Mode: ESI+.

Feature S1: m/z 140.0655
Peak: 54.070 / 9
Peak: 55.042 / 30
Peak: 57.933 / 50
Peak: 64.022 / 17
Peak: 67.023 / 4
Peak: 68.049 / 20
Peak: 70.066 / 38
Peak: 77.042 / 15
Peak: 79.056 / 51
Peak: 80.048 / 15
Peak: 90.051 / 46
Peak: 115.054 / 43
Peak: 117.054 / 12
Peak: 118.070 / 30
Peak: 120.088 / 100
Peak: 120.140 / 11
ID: No formula scored well. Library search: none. RT = 0.7 min

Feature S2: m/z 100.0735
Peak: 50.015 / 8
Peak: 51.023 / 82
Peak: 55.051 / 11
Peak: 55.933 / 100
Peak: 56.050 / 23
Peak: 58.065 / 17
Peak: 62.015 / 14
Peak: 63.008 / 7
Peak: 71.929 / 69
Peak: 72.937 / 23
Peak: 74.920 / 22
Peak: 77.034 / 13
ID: Neutral losses: CH3NO to 55.051. Low-mass fragments fit 58.065 C3H8N+, 56.050 C3H6N+. No formula scored well. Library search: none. RT = 0.7 min

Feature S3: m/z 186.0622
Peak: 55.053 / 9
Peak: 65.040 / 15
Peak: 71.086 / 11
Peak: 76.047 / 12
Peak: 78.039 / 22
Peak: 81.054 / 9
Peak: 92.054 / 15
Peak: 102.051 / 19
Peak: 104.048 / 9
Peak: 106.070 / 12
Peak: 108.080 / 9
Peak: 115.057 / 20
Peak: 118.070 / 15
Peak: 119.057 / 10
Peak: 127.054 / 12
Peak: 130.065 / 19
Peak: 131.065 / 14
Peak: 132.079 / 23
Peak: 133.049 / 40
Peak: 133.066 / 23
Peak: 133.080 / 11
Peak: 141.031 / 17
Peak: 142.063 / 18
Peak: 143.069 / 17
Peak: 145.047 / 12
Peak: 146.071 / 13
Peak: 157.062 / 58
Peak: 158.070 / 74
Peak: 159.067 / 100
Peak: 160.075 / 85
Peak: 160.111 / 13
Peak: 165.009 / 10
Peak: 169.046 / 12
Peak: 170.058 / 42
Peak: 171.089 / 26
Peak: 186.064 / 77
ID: Low-mass fragments fit 55.053 C4H7+. No formula scored well. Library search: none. RT = 0.8 min

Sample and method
Sample origin: Antarctic bacteria
MS platform: Agilent QTOF
Study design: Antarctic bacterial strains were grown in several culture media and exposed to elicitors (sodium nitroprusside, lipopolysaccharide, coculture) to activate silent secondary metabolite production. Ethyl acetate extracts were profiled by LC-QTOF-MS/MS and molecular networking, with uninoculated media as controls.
This injection: treatment: untreated control; medium: ISP2
Title: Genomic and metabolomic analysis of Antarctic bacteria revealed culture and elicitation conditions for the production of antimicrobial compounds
